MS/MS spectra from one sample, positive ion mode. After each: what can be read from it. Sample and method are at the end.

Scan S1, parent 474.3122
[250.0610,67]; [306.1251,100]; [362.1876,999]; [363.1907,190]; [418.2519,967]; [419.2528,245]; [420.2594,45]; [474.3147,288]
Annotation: Tentative composition C28H45NO3P+. It comes off at 30.8 min.
Ranked candidates for C28H44NO3P [M+H]+: CC(C)(C)c1ccc(OP(N)(=O)Oc2ccc(C(C)(C)C)cc2C(C)(C)C)c(C(C)(C)C)c1 (in silico): 0.13 | something else: 0.87
Assigned peaks: m/z 306.1251 C16H21NO3P+ | m/z 362.1876 C20H29NO3P+ | m/z 418.2519 C24H37NO3P+ loss of C4H8 | m/z 420.2594 C24H39NO3P+ loss of C4H6 | m/z 474.3147 C28H45NO3P+ precursor

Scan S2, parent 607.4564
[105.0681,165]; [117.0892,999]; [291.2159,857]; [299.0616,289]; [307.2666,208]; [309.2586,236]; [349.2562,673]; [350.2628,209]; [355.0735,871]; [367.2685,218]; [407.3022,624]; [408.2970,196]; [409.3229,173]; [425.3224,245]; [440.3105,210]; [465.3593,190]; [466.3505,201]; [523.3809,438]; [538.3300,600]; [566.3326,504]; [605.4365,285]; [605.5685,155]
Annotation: Reads as siloxane background ion. A better scan would help confirm this. It comes off at 30.9 min.

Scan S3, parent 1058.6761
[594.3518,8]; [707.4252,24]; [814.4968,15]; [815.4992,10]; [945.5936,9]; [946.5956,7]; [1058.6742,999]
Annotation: Tentatively CCCCCCCCCCCCCC1CC(=O)NC(CCC(=O)O)C(=O)NC(C(C)C)C(=O)NC(CC(C)C)C(=O)NC(C(C)C)C(=O)NC(CC(=O)O)C(=O)NC(CC(C)C)C(=O)NC(CC(C)C)C(=O)O1 or a related isomer (C53H93N7O13, [M+Na]+). Class: Peptidomimetics. It comes off at 31.0 min.

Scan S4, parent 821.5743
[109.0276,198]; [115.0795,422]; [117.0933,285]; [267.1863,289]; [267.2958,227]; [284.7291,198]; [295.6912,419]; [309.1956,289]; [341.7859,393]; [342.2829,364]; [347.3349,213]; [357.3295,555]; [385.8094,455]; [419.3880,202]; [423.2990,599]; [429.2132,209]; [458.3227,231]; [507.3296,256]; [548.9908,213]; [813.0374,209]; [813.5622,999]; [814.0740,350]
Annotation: No confident match or formula. It comes off at 31.1 min.

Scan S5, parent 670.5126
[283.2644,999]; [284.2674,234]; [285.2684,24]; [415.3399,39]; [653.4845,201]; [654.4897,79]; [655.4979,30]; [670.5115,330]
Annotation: Tentatively CCCCCCCCCCCCCCCC(=O)OCCOCCOCCOCCOCCOCCOCCOCCOCCO or a related isomer (C34H68O11, [M+NH4]+). Class: Fatty Acyls. It comes off at 31.1 min.
Ranked candidates for C34H68O11 [M+NH4]+: CCCCCCCCCCCCCCCC(=O)OCCOCCOCCOCCOCCOCCOCCOCCOCCO: 0.69 | something else: 0.31
Assigned peaks: m/z 283.2644 C18H35O2+ | m/z 653.4845 C34H69O11+ loss of NH3

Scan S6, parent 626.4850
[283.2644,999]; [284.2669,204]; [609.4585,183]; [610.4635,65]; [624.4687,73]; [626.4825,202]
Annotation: Likely CCCCCCCCCCCCCCCC(=O)OCCOCCOCCOCCOCCOCCOCCOCCO or a close isomer (C32H64O10, [M+NH4]+). It comes off at 31.2 min.
Ranked candidates for C32H64O10 [M+NH4]+: CCCCCCCCCCCCCCCC(=O)OCCOCCOCCOCCOCCOCCOCCOCCO: 0.73 | something else: 0.27
Assigned peaks: m/z 283.2644 C18H35O2+ | m/z 609.4585 C32H65O10+ loss of NH3 | m/z 626.4825 C32H68NO10+ precursor

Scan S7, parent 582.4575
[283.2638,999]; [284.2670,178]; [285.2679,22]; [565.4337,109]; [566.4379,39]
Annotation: Likely CCCCCCCCCCCCCCCC(=O)OCCOCCOCCOCCOCCOCCOCCO or a close isomer (C30H60O9, [M+NH4]+). Class: Fatty Acyls. It comes off at 31.2 min.
Ranked candidates for C30H60O9 [M+NH4]+: CCCCCCCCCCCCCCCC(=O)OCCOCCOCCOCCOCCOCCOCCO: 0.75 | something else: 0.25
Assigned peaks: m/z 283.2638 C18H35O2+ | m/z 565.4337 C30H61O9+ loss of NH3

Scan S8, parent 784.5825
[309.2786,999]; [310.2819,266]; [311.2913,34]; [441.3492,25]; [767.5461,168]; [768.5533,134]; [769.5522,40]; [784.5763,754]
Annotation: Likely formula C40H78O13 ([M+NH4]+, ion C40H82NO13+). It comes off at 31.3 min.
Ranked candidates for C40H78O13 [M+NH4]+: CCCCCCCCC=CCCCCCCCC(=O)OCCOCCOCCOCCOCCOCCOCCOCCOCCOCCOCCO (in silico): 0.20 | something else: 0.80
Assigned peaks: m/z 309.2786 C20H37O2+ | m/z 767.5461 C40H79O13+ loss of NH3 | m/z 784.5763 C40H82NO13+ precursor

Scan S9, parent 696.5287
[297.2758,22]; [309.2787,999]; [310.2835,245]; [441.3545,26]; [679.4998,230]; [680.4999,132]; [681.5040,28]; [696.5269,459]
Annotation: Tentatively CCCCCCCCC=CCCCCCCCC(=O)OCCOCCOCCOCCOCCOCCOCCOCCOCCO or a related isomer (C36H70O11, [M+NH4]+). It comes off at 31.4 min.
Ranked candidates for C36H70O11 [M+NH4]+: CCCCCCCCC=CCCCCCCCC(=O)OCCOCCOCCOCCOCCOCCOCCOCCOCCO: 0.56 | something else: 0.44
Assigned peaks: m/z 309.2787 C20H37O2+ | m/z 679.4998 C36H71O11+ loss of NH3 | m/z 696.5269 C36H74NO11+ precursor

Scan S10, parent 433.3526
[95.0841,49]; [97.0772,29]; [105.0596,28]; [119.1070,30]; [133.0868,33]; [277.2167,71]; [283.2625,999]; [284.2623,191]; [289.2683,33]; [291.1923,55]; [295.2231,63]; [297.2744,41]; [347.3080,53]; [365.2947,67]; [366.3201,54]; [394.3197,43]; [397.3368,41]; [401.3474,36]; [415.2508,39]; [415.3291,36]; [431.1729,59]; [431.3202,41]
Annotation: Likely formula C24H48O6 ([M+H]+, ion C24H49O6+). It comes off at 31.4 min.
Ranked candidates for C24H48O6 [M+H]+: 2-[2-[2-(2-hydroxyethoxy)ethoxy]ethoxy]ethyl hexadecanoate, CCCCCCCCCCCCCCCC(=O)OCCOCCOCCOCCO: 0.38 | something else: 0.62
Assigned peaks: m/z 95.0841 C7H11+ | m/z 283.2625 C18H35O2+ | m/z 297.2744 C19H37O2+

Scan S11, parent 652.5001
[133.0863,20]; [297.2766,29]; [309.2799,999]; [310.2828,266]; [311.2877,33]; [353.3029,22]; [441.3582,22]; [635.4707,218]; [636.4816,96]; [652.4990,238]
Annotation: Tentatively CCCCCCCCC=CCCCCCCCC(=O)OCCOCCOCCOCCOCCOCCOCCOCCO or a related isomer (C34H66O10, [M+NH4]+). Class: Fatty Acyls. It comes off at 31.5 min.
Ranked candidates for C34H66O10 [M+NH4]+: CCCCCCCCC=CCCCCCCCC(=O)OCCOCCOCCOCCOCCOCCOCCOCCO: 0.61 | something else: 0.39
Assigned peaks: m/z 309.2799 C20H37O2+ | m/z 635.4707 C34H67O10+ loss of NH3 | m/z 652.4990 C34H70NO10+ precursor

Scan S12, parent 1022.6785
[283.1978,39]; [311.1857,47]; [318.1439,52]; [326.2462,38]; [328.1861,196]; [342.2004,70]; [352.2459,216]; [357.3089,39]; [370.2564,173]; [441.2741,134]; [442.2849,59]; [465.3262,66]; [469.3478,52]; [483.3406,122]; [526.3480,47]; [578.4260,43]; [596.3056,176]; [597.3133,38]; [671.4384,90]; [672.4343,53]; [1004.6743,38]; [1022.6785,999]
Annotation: Likely formula C52H91N7O13 ([M+H]+, ion C52H92N7O13+). It comes off at 31.5 min.
Ranked candidates for C52H91N7O13 [M+H]+: Surfactin B, CC(C)CCCCCCCCC1CC(=O)NC(CCC(=O)O)C(=O)NC(CC(C)C)C(=O)NC(CC(C)C)C(=O)NC(C(C)C)C(=O)NC(CC(=O)O)C(=O)NC(CC(C)C)C(=O)NC(CC(C)C)C(=O)O1: 0.07 | CCC(C)CCCCCCCCC1CC(=O)NC(CCC(=O)O)C(=O)NC(CC(C)C)C(=O)NC(CC(C)C)C(=O)NC(C(C)C)C(=O)NC(CC(=O)O)C(=O)NC(CC(C)C)C(=O)NC(C(C)C)C(=O)O1: 0.05 | Surfactin, CCCCCCCCCCCC1CC(=O)NC(CCC(=O)O)C(=O)NC(CC(C)C)C(=O)NC(CC(C)C)C(=O)NC(C(C)C)C(=O)NC(CC(=O)O)C(=O)NC(CC(C)C)C(=O)NC(CC(C)C)C(=O)O1: 0.03 | something else: 0.85
Assigned peaks: m/z 357.3089 C20H41N2O3+ | m/z 1022.6785 C52H92N7O13+ precursor

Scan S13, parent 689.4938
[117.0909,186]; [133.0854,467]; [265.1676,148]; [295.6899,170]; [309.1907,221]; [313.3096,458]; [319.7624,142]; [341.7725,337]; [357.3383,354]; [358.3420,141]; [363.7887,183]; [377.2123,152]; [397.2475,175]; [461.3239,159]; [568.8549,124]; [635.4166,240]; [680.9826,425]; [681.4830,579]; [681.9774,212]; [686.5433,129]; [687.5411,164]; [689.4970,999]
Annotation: Tentative composition C36H74KO9+. It comes off at 31.6 min.

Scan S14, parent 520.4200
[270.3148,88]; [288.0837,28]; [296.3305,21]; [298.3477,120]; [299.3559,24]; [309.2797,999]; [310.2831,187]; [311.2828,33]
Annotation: Likely formula C28H54O7 ([M+NH4]+, ion C28H58NO7+). Some main peaks are unassigned, so the spectrum may be mixed. It comes off at 31.6 min.

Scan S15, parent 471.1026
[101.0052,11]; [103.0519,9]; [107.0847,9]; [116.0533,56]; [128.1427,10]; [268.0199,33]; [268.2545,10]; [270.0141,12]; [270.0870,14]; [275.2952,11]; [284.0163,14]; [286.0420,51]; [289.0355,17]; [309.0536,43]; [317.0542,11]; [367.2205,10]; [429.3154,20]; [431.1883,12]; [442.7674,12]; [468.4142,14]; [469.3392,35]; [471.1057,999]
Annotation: Mass differences fit C8H13NO5 to 268.0199. By mass alone: 128.1427 C8H18N+. It comes off at 31.9 min.

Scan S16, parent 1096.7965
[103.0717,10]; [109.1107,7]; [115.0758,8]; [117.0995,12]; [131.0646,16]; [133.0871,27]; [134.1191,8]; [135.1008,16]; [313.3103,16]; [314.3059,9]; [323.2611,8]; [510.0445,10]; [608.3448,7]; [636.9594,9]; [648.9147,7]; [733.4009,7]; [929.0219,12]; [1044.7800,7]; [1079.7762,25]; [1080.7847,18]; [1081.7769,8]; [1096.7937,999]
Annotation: Composition C54H114NO20+; not identified further. A better scan would help confirm this. It comes off at 32.2 min.

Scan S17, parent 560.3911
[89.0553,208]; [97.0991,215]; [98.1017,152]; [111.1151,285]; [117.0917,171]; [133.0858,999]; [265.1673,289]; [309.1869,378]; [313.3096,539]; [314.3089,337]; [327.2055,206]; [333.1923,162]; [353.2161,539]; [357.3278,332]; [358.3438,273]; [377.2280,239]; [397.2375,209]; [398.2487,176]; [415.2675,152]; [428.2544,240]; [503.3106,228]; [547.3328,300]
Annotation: By mass alone: 111.1151 C8H15+, 97.0991 C7H13+. It comes off at 32.2 min.

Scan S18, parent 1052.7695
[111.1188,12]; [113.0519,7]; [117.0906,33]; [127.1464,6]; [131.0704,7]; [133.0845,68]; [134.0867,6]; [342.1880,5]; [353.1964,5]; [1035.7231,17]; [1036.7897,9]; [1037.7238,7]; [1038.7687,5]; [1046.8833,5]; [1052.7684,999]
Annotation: Likely formula C52H106O19 ([M+NH4]+, ion C52H110NO19+). It comes off at 32.2 min.
Ranked candidates for C52H106O19 [M+NH4]+: CCCCCCCCCCCCCCCCOCCOCCOCCOCCOCCOCCOCCOCCOCCOCCOCCOCCOCCOCCOCCOCCOCCOCCO: 0.46 | something else: 0.54
Assigned peaks: m/z 117.0906 C6H13O2+ | m/z 127.1464 C9H19+ | m/z 131.0704 C6H11O3+ | m/z 133.0845 C6H13O3+ | m/z 342.1880 C17H28NO6+ | m/z 353.1964 C19H29O6+ | m/z 1052.7684 C52H110NO19+ precursor

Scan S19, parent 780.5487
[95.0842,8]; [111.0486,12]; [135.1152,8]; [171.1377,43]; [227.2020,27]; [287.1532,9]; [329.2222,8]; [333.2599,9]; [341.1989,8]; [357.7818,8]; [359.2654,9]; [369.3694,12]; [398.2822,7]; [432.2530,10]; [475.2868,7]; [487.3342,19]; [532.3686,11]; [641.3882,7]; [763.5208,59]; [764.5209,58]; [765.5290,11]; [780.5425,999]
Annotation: Mass differences fit NH3 to 763.5208. It comes off at 32.3 min.

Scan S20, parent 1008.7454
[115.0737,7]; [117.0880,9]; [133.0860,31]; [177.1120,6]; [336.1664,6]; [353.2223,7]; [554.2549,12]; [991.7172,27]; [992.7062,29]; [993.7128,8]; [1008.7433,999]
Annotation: Tentative composition C50H106NO18+. A better scan would help confirm this. It comes off at 32.3 min.
Assigned peaks: m/z 115.0737 C6H11O2+ | m/z 133.0860 C6H13O3+ | m/z 177.1120 C8H17O4+ | m/z 336.1664 C14H26NO8+ | m/z 353.2223 C27H29+ | m/z 991.7172 C50H103O18+ loss of NH3 | m/z 992.7062 C49H102NO18+ loss of CH4 | m/z 1008.7433 C50H106NO18+ precursor

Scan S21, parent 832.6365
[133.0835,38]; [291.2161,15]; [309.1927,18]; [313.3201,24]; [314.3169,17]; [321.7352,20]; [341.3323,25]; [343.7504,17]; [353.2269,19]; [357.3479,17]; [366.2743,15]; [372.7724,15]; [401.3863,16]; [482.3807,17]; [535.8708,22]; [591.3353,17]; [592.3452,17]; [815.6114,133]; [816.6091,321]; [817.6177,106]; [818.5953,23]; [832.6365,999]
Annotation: Tentative composition C42H90NO14+. A better scan would help confirm this. It comes off at 32.6 min.
Assigned peaks: m/z 133.0835 C6H13O3+ | m/z 291.2161 C15H31O5+ | m/z 357.3479 C26H45+ | m/z 592.3452 C25H54NO14+ | m/z 815.6114 C42H87O14+ loss of NH3 | m/z 816.6091 C41H86NO14+ loss of CH4 | m/z 832.6365 C42H90NO14+ precursor

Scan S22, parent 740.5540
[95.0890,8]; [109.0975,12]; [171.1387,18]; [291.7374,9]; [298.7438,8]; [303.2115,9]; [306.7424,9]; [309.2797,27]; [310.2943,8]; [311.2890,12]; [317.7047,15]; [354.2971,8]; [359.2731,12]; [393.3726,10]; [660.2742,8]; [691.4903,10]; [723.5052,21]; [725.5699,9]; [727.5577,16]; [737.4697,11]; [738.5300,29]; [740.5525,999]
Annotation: Candidate ion formulas, none certain: C38H78NO12+ 0.16. It comes off at 32.6 min.

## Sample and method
Species: Bacteria (unidentified marine isolate)
Instrument: micrOTOF-Q II
Insecticidal activity class: C
Method: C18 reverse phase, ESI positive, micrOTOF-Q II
Extract: ethyl acetate
Material: bacterial culture extract
Medium: A1 liquid medium
Title: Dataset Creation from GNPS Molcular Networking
Keywords: Marine, Bacteria
Repository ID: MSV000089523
